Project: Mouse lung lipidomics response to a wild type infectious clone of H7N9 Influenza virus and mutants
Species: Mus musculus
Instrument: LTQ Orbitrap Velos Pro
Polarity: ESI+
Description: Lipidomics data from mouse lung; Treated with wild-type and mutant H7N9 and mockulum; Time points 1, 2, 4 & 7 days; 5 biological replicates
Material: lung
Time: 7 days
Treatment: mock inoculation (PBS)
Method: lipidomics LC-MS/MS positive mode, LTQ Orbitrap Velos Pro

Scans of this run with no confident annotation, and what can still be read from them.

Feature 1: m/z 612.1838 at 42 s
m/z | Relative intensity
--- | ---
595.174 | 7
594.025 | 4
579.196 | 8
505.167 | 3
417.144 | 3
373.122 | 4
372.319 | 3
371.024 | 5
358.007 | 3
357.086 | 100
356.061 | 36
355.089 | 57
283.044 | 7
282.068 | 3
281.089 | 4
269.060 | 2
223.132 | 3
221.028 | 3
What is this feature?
Likely siloxane background ion. This scan alone may not settle the call. Confidence 0.85.

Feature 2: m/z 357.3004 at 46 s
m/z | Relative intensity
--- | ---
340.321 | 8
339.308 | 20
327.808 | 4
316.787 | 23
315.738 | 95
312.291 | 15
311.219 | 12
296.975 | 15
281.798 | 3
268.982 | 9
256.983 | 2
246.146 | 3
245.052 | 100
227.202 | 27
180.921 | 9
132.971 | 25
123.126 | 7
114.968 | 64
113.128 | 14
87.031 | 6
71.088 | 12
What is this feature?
Best ion formula, uncertain: C21H41O4+. This scan alone may not settle the call. Some main peaks are unassigned, so the spectrum may be mixed.

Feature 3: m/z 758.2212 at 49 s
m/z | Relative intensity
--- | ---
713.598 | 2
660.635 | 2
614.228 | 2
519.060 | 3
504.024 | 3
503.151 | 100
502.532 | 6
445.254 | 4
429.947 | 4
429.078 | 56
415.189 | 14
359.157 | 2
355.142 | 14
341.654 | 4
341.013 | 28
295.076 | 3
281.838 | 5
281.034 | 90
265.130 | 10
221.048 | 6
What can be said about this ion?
Likely siloxane background ion. This scan alone may not settle the call. Confidence 0.93.

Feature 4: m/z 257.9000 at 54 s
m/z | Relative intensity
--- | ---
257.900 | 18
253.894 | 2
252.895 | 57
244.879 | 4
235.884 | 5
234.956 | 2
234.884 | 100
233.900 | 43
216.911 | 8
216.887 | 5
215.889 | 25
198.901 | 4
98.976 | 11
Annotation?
Likely inorganic or metal-containing ion. Confidence 0.80.

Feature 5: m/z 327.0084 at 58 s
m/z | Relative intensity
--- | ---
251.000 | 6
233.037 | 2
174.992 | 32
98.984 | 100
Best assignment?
Best ion formula, uncertain: C9H19Cl3O4P+. Confidence 0.80.
Ranked candidates for C9H18Cl3O4P [M+H]+: Tris(2-chloropropyl) phosphate, CC(Cl)COP(=O)(OCC(C)Cl)OCC(C)Cl 19%; Tris(1-chloro-2-propyl)phosphate, CC(CCl)OP(=O)(OC(C)CCl)OC(C)CCl 17%; bis(1-chloropropan-2-yl) 2-chloropropyl phosphate, CC(Cl)COP(=O)(OC(C)CCl)OC(C)CCl 6%; 1-chloropropan-2-yl bis(2-chloropropyl) phosphate, CC(Cl)COP(=O)(OCC(C)Cl)OC(C)CCl 4%; Tris(3-chloropropyl) phosphate, O=P(OCCCCl)(OCCCCl)OCCCCl 4%; not listed 50%

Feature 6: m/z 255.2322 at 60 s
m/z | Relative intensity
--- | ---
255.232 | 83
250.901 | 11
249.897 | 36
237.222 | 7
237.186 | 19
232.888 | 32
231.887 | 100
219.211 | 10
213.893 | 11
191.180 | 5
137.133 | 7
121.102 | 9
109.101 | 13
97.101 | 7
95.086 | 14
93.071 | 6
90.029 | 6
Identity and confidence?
Ion formula C16H31O2+; adduct and structure open. This scan alone may not settle the call. Some main peaks are unassigned, so the spectrum may be mixed.

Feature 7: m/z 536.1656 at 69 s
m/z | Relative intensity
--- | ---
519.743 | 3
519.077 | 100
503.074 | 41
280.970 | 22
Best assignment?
Likely siloxane background ion. This scan alone may not settle the call. Confidence 0.93.

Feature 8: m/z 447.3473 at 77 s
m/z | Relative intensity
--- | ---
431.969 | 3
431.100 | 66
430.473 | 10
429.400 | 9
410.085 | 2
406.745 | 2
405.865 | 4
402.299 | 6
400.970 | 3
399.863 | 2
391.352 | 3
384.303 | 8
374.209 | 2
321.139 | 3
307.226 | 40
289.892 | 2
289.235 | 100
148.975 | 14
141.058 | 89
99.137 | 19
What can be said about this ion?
Best ion formula, uncertain: C28H47O4+. This scan alone may not settle the call. Some main peaks are unassigned, so the spectrum may be mixed.

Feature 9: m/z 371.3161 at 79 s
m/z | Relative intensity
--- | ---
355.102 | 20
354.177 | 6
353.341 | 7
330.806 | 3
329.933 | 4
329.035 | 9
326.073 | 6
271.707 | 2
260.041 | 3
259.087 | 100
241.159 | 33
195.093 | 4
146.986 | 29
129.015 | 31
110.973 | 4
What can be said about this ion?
Ion formula C22H43O4+; adduct and structure open. This scan alone may not settle the call. Some main peaks are unassigned, so the spectrum may be mixed.

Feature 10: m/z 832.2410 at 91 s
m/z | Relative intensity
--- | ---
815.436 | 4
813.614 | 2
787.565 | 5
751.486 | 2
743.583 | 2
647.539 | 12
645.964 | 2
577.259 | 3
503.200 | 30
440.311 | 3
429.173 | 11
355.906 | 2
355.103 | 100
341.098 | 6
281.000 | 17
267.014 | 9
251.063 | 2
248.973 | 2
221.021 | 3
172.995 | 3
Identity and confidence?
Likely siloxane background ion. This scan alone may not settle the call. Confidence 0.93.

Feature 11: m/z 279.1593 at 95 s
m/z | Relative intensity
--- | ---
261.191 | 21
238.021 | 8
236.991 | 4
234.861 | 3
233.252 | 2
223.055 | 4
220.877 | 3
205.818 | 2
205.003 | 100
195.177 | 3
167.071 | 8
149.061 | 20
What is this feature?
Ion formula C16H23O4+; adduct and structure open. This scan alone may not settle the call. Some main peaks are unassigned, so the spectrum may be mixed.

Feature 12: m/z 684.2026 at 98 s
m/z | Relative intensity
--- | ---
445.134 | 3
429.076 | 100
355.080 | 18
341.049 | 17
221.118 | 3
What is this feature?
Likely siloxane background ion. This scan alone may not settle the call. Confidence 0.93.

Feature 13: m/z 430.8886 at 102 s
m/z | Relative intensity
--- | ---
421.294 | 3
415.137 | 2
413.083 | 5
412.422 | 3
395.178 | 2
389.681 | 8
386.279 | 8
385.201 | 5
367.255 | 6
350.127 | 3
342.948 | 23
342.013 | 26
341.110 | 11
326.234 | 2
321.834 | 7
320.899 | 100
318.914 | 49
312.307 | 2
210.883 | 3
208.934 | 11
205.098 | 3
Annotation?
Likely inorganic or metal-containing ion. This scan alone may not settle the call. Confidence 0.78.

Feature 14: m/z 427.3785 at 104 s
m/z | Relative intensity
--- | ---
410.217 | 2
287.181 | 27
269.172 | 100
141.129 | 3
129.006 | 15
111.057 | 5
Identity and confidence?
Ion formula C26H51O4+; adduct and structure open. This scan alone may not settle the call. Some main peaks are unassigned, so the spectrum may be mixed.

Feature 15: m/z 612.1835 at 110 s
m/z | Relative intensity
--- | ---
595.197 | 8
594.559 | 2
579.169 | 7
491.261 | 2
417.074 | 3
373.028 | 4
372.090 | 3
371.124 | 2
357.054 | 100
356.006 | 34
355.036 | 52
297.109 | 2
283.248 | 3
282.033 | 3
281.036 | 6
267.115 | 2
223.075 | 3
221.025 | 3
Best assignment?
Likely siloxane background ion. This scan alone may not settle the call. Confidence 0.93.
